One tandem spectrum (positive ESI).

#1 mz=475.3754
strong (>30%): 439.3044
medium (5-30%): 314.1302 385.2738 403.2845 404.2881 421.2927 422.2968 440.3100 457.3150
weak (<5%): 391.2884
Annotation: Best ion formula, uncertain: C30H51O4+. This ion alone may not settle the call. Some main peaks are unassigned, so the spectrum may be mixed. Retention 16.4 min.

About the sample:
Organism: Bacteria (unidentified marine isolate)
Mass spectrometer: micrOTOF-Q II
Method: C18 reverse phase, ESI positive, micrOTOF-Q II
Insecticidal activity class: C
Extract: ethyl acetate
Material: bacterial culture extract
Medium: A1 liquid medium
Dataset: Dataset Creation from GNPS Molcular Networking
